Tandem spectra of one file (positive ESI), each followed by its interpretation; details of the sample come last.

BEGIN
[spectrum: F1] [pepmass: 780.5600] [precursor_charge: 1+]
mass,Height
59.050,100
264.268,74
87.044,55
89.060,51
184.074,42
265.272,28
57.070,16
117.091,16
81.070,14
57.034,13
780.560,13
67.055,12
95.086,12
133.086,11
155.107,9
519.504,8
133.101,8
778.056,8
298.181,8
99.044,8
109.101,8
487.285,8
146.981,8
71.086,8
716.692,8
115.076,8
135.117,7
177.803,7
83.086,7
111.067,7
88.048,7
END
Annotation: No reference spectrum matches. Formula: undetermined. Low-mass fragments fit 135.117 C10H15+, 133.101 C10H13+, 133.086 C6H13O3+, 117.091 C6H13O2+, 115.076 C6H11O2+, 109.101 C8H13+, 99.044 C5H7O2+, 95.086 C7H11+, 89.060 C4H9O2+, 87.044 C4H7O2+, 83.086 C6H11+, 81.070 C6H9+, 71.086 C5H11+, 67.055 C5H7+, 59.050 C3H7O+, 57.070 C4H9+, 57.034 C3H5O+. Often a marker: 89.060 (polyethylene glycol unit); isomers are possible. Elutes at 5.6 min.

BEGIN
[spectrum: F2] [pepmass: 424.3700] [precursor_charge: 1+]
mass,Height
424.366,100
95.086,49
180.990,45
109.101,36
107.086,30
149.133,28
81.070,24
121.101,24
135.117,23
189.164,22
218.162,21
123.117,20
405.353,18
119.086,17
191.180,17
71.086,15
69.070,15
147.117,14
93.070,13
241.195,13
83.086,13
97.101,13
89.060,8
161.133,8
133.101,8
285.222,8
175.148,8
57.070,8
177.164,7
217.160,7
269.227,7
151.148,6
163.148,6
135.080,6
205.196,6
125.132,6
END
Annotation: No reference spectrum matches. Formula: undetermined. Low-mass fragments fit 163.148 C12H19+, 161.133 C12H17+, 151.148 C11H19+, 149.133 C11H17+, 147.117 C11H15+, 135.117 C10H15+, 133.101 C10H13+, 125.132 C9H17+, 123.117 C9H15+, 121.101 C9H13+, 119.086 C9H11+, 109.101 C8H13+, 107.086 C8H11+, 97.101 C7H13+, 95.086 C7H11+, 93.070 C7H9+, 89.060 C4H9O2+, 83.086 C6H11+, 81.070 C6H9+, 71.086 C5H11+, 69.070 C5H9+, 57.070 C4H9+. Often a marker: 89.060 (polyethylene glycol unit); isomers are possible. Elutes at 5.9 min.

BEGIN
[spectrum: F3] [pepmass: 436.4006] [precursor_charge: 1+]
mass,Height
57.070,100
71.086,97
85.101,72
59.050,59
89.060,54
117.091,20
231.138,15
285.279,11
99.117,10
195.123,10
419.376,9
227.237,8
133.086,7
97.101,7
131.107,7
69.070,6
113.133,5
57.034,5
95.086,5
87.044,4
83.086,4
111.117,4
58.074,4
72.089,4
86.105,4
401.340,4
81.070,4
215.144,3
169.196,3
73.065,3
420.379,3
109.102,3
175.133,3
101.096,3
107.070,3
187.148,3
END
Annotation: Tentatively CCCCCCCCCCCCOCC(C)OCC(C)OCC(C)OCC(C)O or a related isomer (C24H50O5, [M+NH4]+). (p = 0.55). Elutes at 5.5 min.
Assigned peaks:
57.034 C3H5O+
57.070 C4H9+
59.050 C3H7O+
69.070 C5H9+
71.086 C5H11+
83.086 C6H11+
85.101 C6H13+
87.044 C4H7O2+
95.086 C7H11+
97.101 C7H13+
99.117 C7H15+
111.117 C8H15+
113.133 C8H17+
117.091 C6H13O2+
131.107 C7H15O2+
195.123 C8H19O5+
227.237 C15H31O+
Structure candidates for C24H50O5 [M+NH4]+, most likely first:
CCCCCCCCCCCCOCC(C)OCC(C)OCC(C)OCC(C)O: 0.55
2-[2-[2-(2-dodecoxypropoxy)propoxy]propoxy]propan-1-ol, CCCCCCCCCCCCOC(C)COC(C)COC(C)COC(C)CO: 0.21
something else: 0.24

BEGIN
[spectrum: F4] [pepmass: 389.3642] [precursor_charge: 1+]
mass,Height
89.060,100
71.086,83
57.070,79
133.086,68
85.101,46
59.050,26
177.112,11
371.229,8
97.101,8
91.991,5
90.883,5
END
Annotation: Likely 2-[2-(2-heptadecoxyethoxy)ethoxy]ethanol, CCCCCCCCCCCCCCCCCOCCOCCOCCO or a close isomer (C23H48O4, [M+H]+). (p = 0.70). Elutes at 5.7 min.
Assigned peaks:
57.070 C4H9+
59.050 C3H7O+
71.086 C5H11+
85.101 C6H13+
97.101 C7H13+
Structure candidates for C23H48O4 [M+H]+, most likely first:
2-[2-(2-heptadecoxyethoxy)ethoxy]ethanol, CCCCCCCCCCCCCCCCCOCCOCCOCCO: 0.70
something else: 0.30

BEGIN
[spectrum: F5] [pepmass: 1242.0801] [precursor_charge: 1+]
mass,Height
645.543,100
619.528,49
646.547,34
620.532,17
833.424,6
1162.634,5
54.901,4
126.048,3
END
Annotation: Tentative composition C78H145O10+. Another ion of the same compound would help confirm this. Some main peaks are unassigned, so the spectrum may be mixed. Elutes at 6.4 min.

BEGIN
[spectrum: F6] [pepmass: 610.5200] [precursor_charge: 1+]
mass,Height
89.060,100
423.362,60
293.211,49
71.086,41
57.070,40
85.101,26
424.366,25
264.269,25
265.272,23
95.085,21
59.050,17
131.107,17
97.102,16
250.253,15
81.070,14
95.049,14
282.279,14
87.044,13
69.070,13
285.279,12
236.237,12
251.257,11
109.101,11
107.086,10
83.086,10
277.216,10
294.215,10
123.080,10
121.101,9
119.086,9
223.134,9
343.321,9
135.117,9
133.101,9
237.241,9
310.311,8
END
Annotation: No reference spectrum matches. Tentative formulas, best first: C40H68NO3+ (score 0.80, explains 90%). If C40H68NO3+: fragment formulas: 423.362 C30H47O+, 343.321 C21H43O3+, 310.311 C20H40NO+, 293.211 C18H29O3+, 285.279 C18H37O2+, 282.279 C18H36NO+, 277.216 C18H29O2+, 264.269 C18H34N+, 250.253 C17H32N+, 236.237 C16H30N+, 135.117 C10H15+, 133.101 C10H13+, 131.107 C7H15O2+, 123.080 C8H11O+, 121.101 C9H13+, 119.086 C9H11+, 109.101 C8H13+, 107.086 C8H11+, 97.102 C7H13+, 95.085 C7H11+, 95.049 C6H7O+, 87.044 C4H7O2+, 85.101 C6H13+, 83.086 C6H11+, 81.070 C6H9+, 71.086 C5H11+, 69.070 C5H9+, 59.050 C3H7O+, 57.070 C4H9+. Elutes at 5.8 min.

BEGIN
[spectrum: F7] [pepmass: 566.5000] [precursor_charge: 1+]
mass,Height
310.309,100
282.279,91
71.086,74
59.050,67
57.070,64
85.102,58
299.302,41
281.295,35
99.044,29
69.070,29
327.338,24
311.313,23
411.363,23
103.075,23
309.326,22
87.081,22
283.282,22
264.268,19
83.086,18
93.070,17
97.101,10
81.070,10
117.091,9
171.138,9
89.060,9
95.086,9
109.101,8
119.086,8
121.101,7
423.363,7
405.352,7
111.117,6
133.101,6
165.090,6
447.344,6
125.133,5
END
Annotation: Tentative composition C31H68NO7+. (p = 0.57). Elutes at 5.9 min.
Assigned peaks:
57.070 C4H9+
59.050 C3H7O+
69.070 C5H9+
71.086 C5H11+
81.070 C6H9+
83.086 C6H11+
85.102 C6H13+
87.081 C5H11O+
93.070 C7H9+
95.086 C7H11+
97.101 C7H13+
99.044 C5H7O2+
103.075 C5H11O2+
109.101 C8H13+
111.117 C8H15+
117.091 C6H13O2+
119.086 C9H11+
121.101 C9H13+
125.133 C9H17+
133.101 C10H13+
165.090 C10H13O2+
171.138 C10H19O2+
264.268 C18H34N+
282.279 C18H36NO+
310.309 C20H40NO+

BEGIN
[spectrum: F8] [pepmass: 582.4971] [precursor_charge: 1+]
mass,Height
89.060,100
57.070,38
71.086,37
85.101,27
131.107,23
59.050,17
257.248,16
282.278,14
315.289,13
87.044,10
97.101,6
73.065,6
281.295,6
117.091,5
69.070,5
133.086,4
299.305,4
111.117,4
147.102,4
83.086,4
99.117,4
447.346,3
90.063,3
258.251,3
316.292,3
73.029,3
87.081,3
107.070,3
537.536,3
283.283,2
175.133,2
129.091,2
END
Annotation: Likely formula C31H64O8 ([M+NH4]+, ion C31H68NO8+). (p = 0.98). Elutes at 5.5 min.
Assigned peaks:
57.070 C4H9+
59.050 C3H7O+
69.070 C5H9+
71.086 C5H11+
73.065 C4H9O+
85.101 C6H13+
87.044 C4H7O2+
97.101 C7H13+
117.091 C6H13O2+
131.107 C7H15O2+
257.248 C16H33O2+
282.278 C18H36NO+
315.289 C19H39O3+
Structure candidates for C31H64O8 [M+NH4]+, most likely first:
CCCCCCCCCCCCOCC(C)OCC(C)OCC(C)OCC(C)OCC(C)OCCOCCO: 0.09
CCCCCCCCCCCCCOCC(C)OCC(C)OCC(C)OCC(C)OCCOCCOCCO: 0.04
something else: 0.87

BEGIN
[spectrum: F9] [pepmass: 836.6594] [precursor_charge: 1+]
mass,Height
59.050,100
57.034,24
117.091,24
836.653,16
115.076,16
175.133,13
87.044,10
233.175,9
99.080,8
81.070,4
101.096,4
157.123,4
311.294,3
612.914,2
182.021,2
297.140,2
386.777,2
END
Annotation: Likely the lipid HexCer 41:1;O3 (C47H91NO9, [M+Na]+). Another ion of the same compound would help confirm this. (p = 0.80). Elutes at 6.8 min.
Assigned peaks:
57.034 C3H5O+
59.050 C3H7O+
81.070 C6H9+
87.044 C4H7O2+
99.080 C6H11O+
115.076 C6H11O2+
117.091 C6H13O2+
175.133 C9H19O3+
233.175 C12H25O4+
836.653 precursor

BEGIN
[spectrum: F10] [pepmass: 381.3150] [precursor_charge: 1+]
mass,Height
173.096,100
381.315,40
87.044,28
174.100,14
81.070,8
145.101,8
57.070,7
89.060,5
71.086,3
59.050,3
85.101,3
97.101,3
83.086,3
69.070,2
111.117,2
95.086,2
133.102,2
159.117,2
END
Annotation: Tentative composition C27H41O+. (p = 0.60). Elutes at 6.0 min.
Assigned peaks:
57.070 C4H9+
81.070 C6H9+
145.101 C11H13+
173.096 C12H13O+
381.315 precursor
Structure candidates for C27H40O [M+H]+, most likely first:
CC(C)CCCC(C)C1CCC2C3=C(CCC21C)C1(C)CCC(=O)C=C1C=C3 (in silico): 0.14
something else: 0.86

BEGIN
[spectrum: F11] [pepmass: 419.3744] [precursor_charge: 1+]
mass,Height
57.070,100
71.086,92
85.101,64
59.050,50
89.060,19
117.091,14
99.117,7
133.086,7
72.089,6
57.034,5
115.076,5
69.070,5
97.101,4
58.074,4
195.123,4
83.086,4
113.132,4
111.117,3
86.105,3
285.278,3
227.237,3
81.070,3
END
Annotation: Tentatively CCCCCCCCCCCCOCC(C)OCC(C)OCC(C)OCC(C)O or a related isomer (C24H50O5, [M+H]+). (p = 0.54). Elutes at 5.5 min.
Assigned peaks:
57.034 C3H5O+
57.070 C4H9+
59.050 C3H7O+
69.070 C5H9+
71.086 C5H11+
85.101 C6H13+
97.101 C7H13+
99.117 C7H15+
115.076 C6H11O2+
117.091 C6H13O2+
195.123 C8H19O5+
Structure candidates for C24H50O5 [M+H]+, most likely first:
CCCCCCCCCCCCOCC(C)OCC(C)OCC(C)OCC(C)O: 0.54
2-[2-[2-(2-dodecoxypropoxy)propoxy]propoxy]propan-1-ol, CCCCCCCCCCCCOC(C)COC(C)COC(C)COC(C)CO: 0.20
something else: 0.26

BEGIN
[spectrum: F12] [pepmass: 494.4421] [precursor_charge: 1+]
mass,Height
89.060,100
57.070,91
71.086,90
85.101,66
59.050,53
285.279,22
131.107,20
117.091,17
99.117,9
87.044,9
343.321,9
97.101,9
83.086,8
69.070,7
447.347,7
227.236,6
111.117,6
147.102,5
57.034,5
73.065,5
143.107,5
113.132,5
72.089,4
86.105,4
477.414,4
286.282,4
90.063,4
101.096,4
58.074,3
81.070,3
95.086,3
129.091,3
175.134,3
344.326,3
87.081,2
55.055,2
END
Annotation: Tentatively CCCCCCCCCCCCCCCCCOCCOCCOCCOCCOCCO or a related isomer (C27H56O6, [M+NH4]+). (p = 0.52). Elutes at 5.6 min.
Assigned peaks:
57.034 C3H5O+
57.070 C4H9+
59.050 C3H7O+
69.070 C5H9+
71.086 C5H11+
73.065 C4H9O+
83.086 C6H11+
85.101 C6H13+
87.044 C4H7O2+
97.101 C7H13+
99.117 C7H15+
111.117 C8H15+
113.132 C8H17+
117.091 C6H13O2+
131.107 C7H15O2+
143.107 C8H15O2+
147.102 C7H15O3+
227.236 C15H31O+
477.414 C27H57O6+ loss of NH3
Structure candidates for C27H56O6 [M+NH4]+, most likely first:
CCCCCCCCCCCCCCCCCOCCOCCOCCOCCOCCO: 0.08
CCCCCCCCCCCCCCOCC(C)OCC(C)OCC(C)OCCOCCO: 0.03
something else: 0.89

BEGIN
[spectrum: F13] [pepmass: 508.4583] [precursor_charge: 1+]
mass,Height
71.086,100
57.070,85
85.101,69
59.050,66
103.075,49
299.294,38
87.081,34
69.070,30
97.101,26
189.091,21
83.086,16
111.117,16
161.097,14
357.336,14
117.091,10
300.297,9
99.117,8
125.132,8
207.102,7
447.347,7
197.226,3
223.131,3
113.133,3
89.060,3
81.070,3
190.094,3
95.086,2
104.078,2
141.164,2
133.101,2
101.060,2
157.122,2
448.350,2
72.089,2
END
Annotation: Likely formula C28H58O6 ([M+NH4]+, ion C28H62NO6+). (p = 0.89). Elutes at 5.8 min.
Assigned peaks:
57.070 C4H9+
59.050 C3H7O+
69.070 C5H9+
71.086 C5H11+
83.086 C6H11+
85.101 C6H13+
87.081 C5H11O+
97.101 C7H13+
99.117 C7H15+
103.075 C5H11O2+
111.117 C8H15+
117.091 C6H13O2+
125.132 C9H17+
161.097 C11H13O+
Structure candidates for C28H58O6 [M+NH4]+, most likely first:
CCCCCCCCCCCCCOCC(C)OCC(C)OCC(C)OCC(C)OCC(C)O (in silico): 0.09
CCCCCCCCCCCCCCCCOCC(C)OCC(C)OCCOCCOCCO (in silico): 0.04
something else: 0.87

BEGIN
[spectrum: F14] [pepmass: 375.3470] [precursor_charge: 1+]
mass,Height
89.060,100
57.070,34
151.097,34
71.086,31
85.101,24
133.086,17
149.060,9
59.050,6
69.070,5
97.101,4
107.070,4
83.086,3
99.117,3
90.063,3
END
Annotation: Tentatively 1-[2-[2-(2-butoxyethoxy)ethoxy]ethoxy]dodecane, CCCCCCCCCCCCOCCOCCOCCOCCCC or a related isomer (C22H46O4, [M+H]+). (p = 0.61). Elutes at 5.5 min.
Assigned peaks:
57.070 C4H9+
59.050 C3H7O+
69.070 C5H9+
71.086 C5H11+
85.101 C6H13+
97.101 C7H13+
151.097 C6H15O4+
Structure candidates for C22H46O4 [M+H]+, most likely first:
1-[2-[2-(2-butoxyethoxy)ethoxy]ethoxy]dodecane, CCCCCCCCCCCCOCCOCCOCCOCCCC: 0.61
2-[2-(2-hexadecoxyethoxy)ethoxy]ethanol, CCCCCCCCCCCCCCCCOCCOCCOCCO: 0.09
something else: 0.30

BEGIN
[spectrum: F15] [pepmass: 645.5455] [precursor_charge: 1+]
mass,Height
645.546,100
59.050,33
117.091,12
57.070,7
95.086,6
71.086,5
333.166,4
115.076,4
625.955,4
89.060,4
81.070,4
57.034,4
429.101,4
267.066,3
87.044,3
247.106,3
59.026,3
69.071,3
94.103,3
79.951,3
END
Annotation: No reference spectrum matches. Tentative formulas, best first: C41H73O5+ (score 0.83, explains 70%). The first would be C41H72O5 as [M+H]+. If C41H73O5+: peaks explained: 117.091 C6H13O2+, 115.076 C6H11O2+, 95.086 C7H11+, 87.044 C4H7O2+, 81.070 C6H9+, 71.086 C5H11+, 69.071 C5H9+, 59.050 C3H7O+, 57.070 C4H9+, 57.034 C3H5O+. Elutes at 6.4 min.

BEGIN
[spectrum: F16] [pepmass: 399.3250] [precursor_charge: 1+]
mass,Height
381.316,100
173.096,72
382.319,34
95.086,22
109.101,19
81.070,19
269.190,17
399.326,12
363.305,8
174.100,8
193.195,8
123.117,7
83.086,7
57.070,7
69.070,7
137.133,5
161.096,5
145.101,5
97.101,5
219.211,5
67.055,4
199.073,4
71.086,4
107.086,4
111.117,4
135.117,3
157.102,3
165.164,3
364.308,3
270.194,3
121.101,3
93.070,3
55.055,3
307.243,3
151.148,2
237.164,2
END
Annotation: Likely formula C27H42O2 ([M+H]+, ion C27H43O2+). (p = 0.74). Elutes at 5.7 min.
Assigned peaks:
57.070 C4H9+
67.055 C5H7+
69.070 C5H9+
71.086 C5H11+
81.070 C6H9+
83.086 C6H11+
95.086 C7H11+
97.101 C7H13+
109.101 C8H13+
123.117 C9H15+
137.133 C10H17+
145.101 C11H13+
161.096 C11H13O+
173.096 C12H13O+
193.195 C14H25+
219.211 C16H27+
269.190 C19H25O+
363.305 C27H39+ loss of 2 H2O
381.316 C27H41O+ loss of H2O
399.326 precursor
Structure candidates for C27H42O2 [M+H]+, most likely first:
CC(C)CCCC(C)C1CCC2C3=C(CCC21C)C1(C)CCC(O)CC1=CC3=O: 0.11
CC(C)CCCC(C)C1CCC2C3C=CC4=CC(=O)C(O)CC4(C)C3CCC12C: 0.03
something else: 0.86

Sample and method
Sample origin: Homo sapiens
MS platform: Q Exactive
Study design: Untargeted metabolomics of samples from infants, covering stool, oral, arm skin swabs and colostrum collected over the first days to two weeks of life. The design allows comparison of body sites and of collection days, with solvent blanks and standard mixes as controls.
Sample: method: C18 reverse phase, positive ESI, Q Exactive; material: feces; extract: ethanol-water (9:1); time: day 7
Keywords: SEED, untargeted metabolomics, fecal
